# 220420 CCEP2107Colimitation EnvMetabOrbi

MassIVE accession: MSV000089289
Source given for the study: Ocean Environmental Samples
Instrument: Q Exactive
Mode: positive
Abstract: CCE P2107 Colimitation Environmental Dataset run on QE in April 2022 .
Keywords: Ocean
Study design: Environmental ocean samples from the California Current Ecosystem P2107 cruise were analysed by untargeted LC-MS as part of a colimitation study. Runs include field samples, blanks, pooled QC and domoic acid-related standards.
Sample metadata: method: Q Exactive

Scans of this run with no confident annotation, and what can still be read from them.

{"spectrum_id": "F1", "rt_sec": 414, "precursor": 498.2339, "precursor_charge": "1+", "peak_list": {"93.0699": [39, "C7H9+"], "95.0859": [40, "C7H11+"], "107.0857": [52, "C8H11+"], "109.0649": [49, "C7H9O+"], "119.0856": [47, "C9H11+"], "121.1016": [46, "C9H13+"], "123.0806": [46, "C8H11O+"], "133.1015": 39, "137.0599": [41, "C8H9O2+"], "149.0960": [41, "C10H13O+"], "155.0704": [39, "C8H11O3+"], "161.0960": [41, "C11H13O+"], "165.0915": [39, "C10H13O2+"], "173.0959": [41, "C12H13O+"], "325.1440": 40, "357.1697": [49, "C21H25O5+"], "371.1476": 40, "385.1631": 60, "399.1777": 40, "403.1747": [58, "C22H27O7+"], "417.1906": [52, "C23H29O7+"], "421.1884": 41, "431.1656": 52, "435.2052": 44, "445.1776": 73, "449.1801": [68, "C23H29O9+"], "463.1927": 100, "481.2097": 42}}
Result: C24H36NO10+; most likely C24H32O10 as [M+NH4]+. No structure assigned.

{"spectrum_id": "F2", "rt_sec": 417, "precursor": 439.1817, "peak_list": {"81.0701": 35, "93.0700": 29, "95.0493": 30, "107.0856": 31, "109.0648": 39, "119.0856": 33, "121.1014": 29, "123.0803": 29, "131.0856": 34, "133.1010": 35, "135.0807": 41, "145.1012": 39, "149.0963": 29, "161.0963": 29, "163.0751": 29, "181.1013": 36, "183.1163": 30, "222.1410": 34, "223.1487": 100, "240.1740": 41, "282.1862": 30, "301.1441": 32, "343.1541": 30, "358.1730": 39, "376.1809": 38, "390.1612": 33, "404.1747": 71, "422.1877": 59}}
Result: Fragments with one fitting formula: 149.0963 C10H13O+, 145.1012 C11H13+, 135.0807 C9H11O+, 131.0856 C10H11+, 123.0803 C8H11O+, 121.1014 C9H13+, 119.0856 C9H11+, 109.0648 C7H9O+, 107.0856 C8H11+, 95.0493 C6H7O+, 93.0700 C7H9+, 81.0701 C6H9+. Formula: undetermined. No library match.

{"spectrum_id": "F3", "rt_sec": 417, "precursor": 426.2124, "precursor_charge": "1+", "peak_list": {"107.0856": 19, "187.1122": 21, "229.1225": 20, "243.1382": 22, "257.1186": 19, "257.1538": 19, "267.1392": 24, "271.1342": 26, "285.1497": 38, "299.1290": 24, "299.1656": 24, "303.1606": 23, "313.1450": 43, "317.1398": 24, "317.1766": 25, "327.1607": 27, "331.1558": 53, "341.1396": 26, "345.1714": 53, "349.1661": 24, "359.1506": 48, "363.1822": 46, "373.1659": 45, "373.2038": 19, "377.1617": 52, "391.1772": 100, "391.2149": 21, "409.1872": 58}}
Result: C21H32NO8+; most likely C21H28O8 as [M+NH4]+. No structure assigned.

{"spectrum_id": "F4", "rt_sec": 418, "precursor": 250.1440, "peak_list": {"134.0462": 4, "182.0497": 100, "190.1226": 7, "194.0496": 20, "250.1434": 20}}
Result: The ion is C14H20NO3+. This scan alone may not settle the call. Some main peaks are unassigned, so the spectrum may be mixed.

{"spectrum_id": "F5", "rt_sec": 419, "precursor": 250.1122, "precursor_charge": "1+", "peak_list": {"182.0497": [100, "C6H8N5S+ from *Nc1nc(SC)nc2nc[nH]c12"], "194.0497": [19, "C7H8N5S+ from *CNc1nc(SC)nc2nc[nH]c12"], "250.1126": [62, "C11H16N5S+ precursor"]}}
Result: Likely N-(3-methylbut-2-enyl)-2-methylsulfanyl-7H-purin-6-amine, CSc1nc(NCC=C(C)C)c2[nH]cnc2n1 (C11H15N5S, [M+H]+). Class: Imidazopyrimidines.
Possible structures for C11H15N5S [M+H]+ (probability): N-(3-methylbut-2-enyl)-2-methylsulfanyl-7H-purin-6-amine, CSc1nc(NCC=C(C)C)c2[nH]cnc2n1, p=76%; other, p=24%

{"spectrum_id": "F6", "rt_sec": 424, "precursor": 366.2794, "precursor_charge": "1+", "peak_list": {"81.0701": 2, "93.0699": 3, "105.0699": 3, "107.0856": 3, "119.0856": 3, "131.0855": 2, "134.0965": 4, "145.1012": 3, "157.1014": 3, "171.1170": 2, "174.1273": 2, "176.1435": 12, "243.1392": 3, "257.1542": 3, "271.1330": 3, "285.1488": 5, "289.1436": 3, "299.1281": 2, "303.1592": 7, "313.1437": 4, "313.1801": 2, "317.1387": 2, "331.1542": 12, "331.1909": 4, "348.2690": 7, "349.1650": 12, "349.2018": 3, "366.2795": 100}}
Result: Precursor loses H2O to 348.2690. Fragments with one fitting formula: 171.1170 C13H15+, 157.1014 C12H13+, 145.1012 C11H13+, 134.0965 C9H12N+, 131.0855 C10H11+, 119.0856 C9H11+, 107.0856 C8H11+, 105.0699 C8H9+, 93.0699 C7H9+, 81.0701 C6H9+. Formula: undetermined. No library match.

{"spectrum_id": "F7", "rt_sec": 425, "precursor": 468.2228, "precursor_charge": "1+", "peak_list": {"93.0701": [31, "C7H9+"], "95.0857": [29, "C7H11+"], "107.0857": [31, "C8H11+"], "109.0649": [29, "C7H9O+"], "186.1131": [34, "C9H16NO3+"], "267.1376": 30, "281.1536": 28, "309.1483": [29, "C20H21O3+"], "313.1436": 45, "327.1593": [37, "C20H23O4+"], "341.1385": [31, "C20H21O5+"], "341.1754": [29, "C21H25O4+"], "355.1537": [43, "C21H23O5+"], "355.1913": [29, "C22H27O4+"], "369.2088": 30, "373.1649": [48, "C21H25O6+"], "383.1444": 30, "383.1905": 28, "387.1805": [57, "C22H27O6+"], "391.1756": [37, "C21H27O7+"], "401.1567": 58, "405.1922": [44, "C22H29O7+"], "415.1660": 48, "415.2230": 48, "419.1688": 51, "433.1799": 100, "433.2293": 36, "451.1947": 60}}
Result: The ion is C23H34NO9+.

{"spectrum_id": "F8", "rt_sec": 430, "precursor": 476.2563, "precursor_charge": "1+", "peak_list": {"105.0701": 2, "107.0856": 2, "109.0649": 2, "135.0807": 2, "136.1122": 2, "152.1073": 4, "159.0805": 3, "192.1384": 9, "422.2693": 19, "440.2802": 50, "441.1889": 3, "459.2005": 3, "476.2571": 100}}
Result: Precursor loses HCl to 440.2802. Fragments with one fitting formula: 152.1073 C9H14NO+. Formula: undetermined. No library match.

{"spectrum_id": "F9", "rt_sec": 431, "precursor": 394.1860, "peak_list": {"81.0701": [24, "C6H9+"], "83.0494": [17, "C5H7O+"], "109.0649": [15, "C7H9O+"], "111.0441": [54, "C6H7O2+"], "115.0755": [15, "C6H11O2+"], "129.0547": [19, "C6H9O3+"], "137.0598": [46, "C8H9O2+"], "143.0705": [20, "C7H11O3+"], "155.0702": [15, "C8H11O3+"], "190.1593": [18, "C13H20N+"], "203.0705": [20, "C12H11O3+"], "205.0862": [20, "C12H13O3+"], "217.1066": [56, "C10H17O5+"], "299.1274": [17, "C18H19O4+"], "313.1432": [23, "C19H21O4+"], "313.1795": 16, "317.1378": [15, "C18H21O5+"], "329.1384": [16, "C19H21O5+"], "331.1533": 41, "331.1903": 17, "333.1338": [22, "C18H21O6+"], "341.1374": 21, "341.1749": 24, "347.1493": [26, "C19H23O6+"], "359.1493": [100, "C20H23O6+"], "359.1847": 30, "377.1583": 73, "377.1973": 34}}
Result: [M+NH4]+ of C20H24O7; a weak lead is Ailanthone, C=C1C(O)C2(O)OCC34C(CC5C(C)=CC(=O)C(O)C5(C)C23)OC(=O)CC14 or something close to it.
Possible structures for C20H24O7 [M+NH4]+ (probability): Ailanthone, C=C1C(O)C2(O)OCC34C(CC5C(C)=CC(=O)C(O)C5(C)C23)OC(=O)CC14, p=13%; other, p=87%

{"spectrum_id": "F10", "rt_sec": 432, "precursor": 440.2494, "precursor_charge": "1+", "peak_list": {"81.0701": [5, "C6H9+"], "93.0700": [5, "C7H9+"], "109.0650": [16, "C7H9O+"], "115.0755": [6, "C6H11O2+"], "117.0548": [33, "C5H9O3+"], "119.0857": [6, "C9H11+"], "137.0599": [100, "C8H9O2+"], "165.0913": [6, "C10H13O2+"], "169.0863": [30, "C9H13O3+"], "187.0966": [7, "C9H15O4+"], "201.1122": [50, "C10H17O4+"], "213.1122": [10, "C11H17O4+"], "223.1167": 6, "285.1491": 5, "299.1287": 5, "299.1653": 6, "327.1597": 9, "331.1545": 5, "345.1330": 5, "345.1704": 8, "355.1549": 6, "359.1859": 9, "373.1656": 9, "377.2001": 6, "387.1800": 10, "391.1787": 8, "405.1920": 18, "423.2104": 8}}
Result: Tentative composition C19H38NO10+.

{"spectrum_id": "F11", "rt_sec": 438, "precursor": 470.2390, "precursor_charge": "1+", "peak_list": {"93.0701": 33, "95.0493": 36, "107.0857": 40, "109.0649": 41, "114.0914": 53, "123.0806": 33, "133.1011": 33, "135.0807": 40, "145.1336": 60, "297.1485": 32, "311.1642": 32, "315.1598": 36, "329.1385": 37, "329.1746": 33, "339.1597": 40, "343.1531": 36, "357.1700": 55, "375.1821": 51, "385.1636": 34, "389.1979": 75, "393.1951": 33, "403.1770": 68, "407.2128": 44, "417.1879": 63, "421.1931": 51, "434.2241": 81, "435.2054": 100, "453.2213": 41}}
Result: The ion is C23H36NO9+.

{"spectrum_id": "F12", "rt_sec": 441, "precursor": 560.3353, "precursor_charge": "1+", "peak_list": {"81.0701": [8, "C6H9+"], "91.0544": [4, "C7H7+"], "93.0698": [5, "C7H9+"], "95.0492": [6, "C6H7O+"], "95.0854": [5, "C7H11+"], "97.0649": [5, "C6H9O+"], "105.0702": [5, "C8H9+"], "107.0857": [7, "C8H11+"], "109.0652": [7, "C7H9O+"], "109.1016": [4, "C8H13+"], "119.0856": [7, "C9H11+"], "121.0650": [5, "C8H9O+"], "121.1012": [6, "C9H13+"], "131.0859": [5, "C10H11+"], "133.1015": 4, "135.0806": [5, "C9H11O+"], "137.0598": [5, "C8H9O2+"], "145.1013": [5, "C11H13+"], "147.1171": [4, "C11H15+"], "149.0963": [5, "C10H13O+"], "151.0756": [5, "C9H11O2+"], "156.1024": [11, "C8H14NO2+"], "184.0732": [9, "C5H15NO4P+"], "468.2859": 7, "486.3002": 9, "524.3162": 6, "542.3290": 11, "560.3361": [100, "C28H51NO8P+ precursor"]}}
Result: Tentative composition C28H51NO8P+. This spectrum alone may not be enough to confirm it.

{"spectrum_id": "F13", "rt_sec": 442, "precursor": 338.2176, "precursor_charge": "1+", "peak_list": {"83.0858": [5, "C6H11+"], "87.0443": [5, "C4H7O2+"], "97.1013": [15, "C7H13+"], "99.0442": [7, "C5H7O2+"], "103.0390": [5, "C4H7O3+"], "107.0856": [5, "C8H11+"], "117.0548": [96, "C5H9O3+"], "125.0962": [25, "C8H13O+"], "157.1226": [36, "C9H17O2+"], "161.0812": [19, "C7H13O4+"], "169.1226": [100, "C10H17O2+"], "179.0918": [6, "C7H15O5+"], "236.1365": 7, "243.1384": 4, "257.1540": 6, "275.1641": 7, "285.1485": 5, "289.1435": 5, "303.1568": 14, "321.1332": 5, "321.1697": 18}}
Result: Tentative composition C15H32NO7+.

{"spectrum_id": "F14", "rt_sec": 444, "precursor": 586.4319, "precursor_charge": "1+", "peak_list": {"95.0857": [11, "C7H11+"], "99.0443": [4, "C5H7O2+"], "104.1072": [7, "C5H14NO+"], "107.0857": [5, "C8H11+"], "109.0650": [4, "C7H9O+"], "117.0550": [6, "C5H9O3+"], "119.0857": [5, "C9H11+"], "121.1015": [5, "C9H13+"], "133.0860": 4, "133.1011": 5, "156.1021": [13, "C8H14NO2+"], "184.0737": 8, "210.1856": [7, "C13H24NO+"], "238.1803": [8, "C14H24NO2+"], "284.2226": [19, "C16H30NO3+"], "312.2170": [12, "C17H30NO4+"], "444.3484": 7, "462.3584": 6, "480.3698": [4, "C28H50NO5+"], "500.3752": [5, "C31H50NO4+"], "518.3848": [17, "C31H52NO5+"], "536.3954": [24, "C31H54NO6+"], "554.4060": [100, "C31H56NO7+"], "586.4360": [15, "C32H60NO8+ precursor"]}}
Result: C32H60NO8+; most likely C32H59NO8 as [M+H]+. No structure assigned.

{"spectrum_id": "F15", "rt_sec": 445, "precursor": 438.2489, "precursor_charge": "1+", "peak_list": {"109.0648": [24, "C7H9O+"], "119.0856": [25, "C9H11+"], "241.1227": 25, "269.1539": 28, "283.1331": 32, "297.1487": 34, "297.1853": [25, "C20H25O2+"], "311.1646": [29, "C20H23O3+"], "315.1593": 28, "325.1435": [37, "C20H21O4+"], "325.1798": [31, "C21H25O3+"], "329.1749": [31, "C20H25O4+"], "339.1588": [24, "C21H23O4+"], "343.1537": [52, "C20H23O5+"], "343.1913": [29, "C21H27O4+"], "357.1693": [49, "C21H25O5+"], "357.2074": [30, "C22H29O4+"], "361.1647": [31, "C20H25O6+"], "371.1485": 44, "371.1862": [26, "C22H27O5+"], "375.1797": [52, "C21H27O6+"], "385.1630": 42, "385.2022": [44, "C23H29O5+"], "389.1570": 49, "403.1745": 100, "403.2135": 58, "420.2456": 24, "421.1820": 72}}
Result: C23H36NO7+; most likely C23H32O7 as [M+NH4]+. No structure assigned.
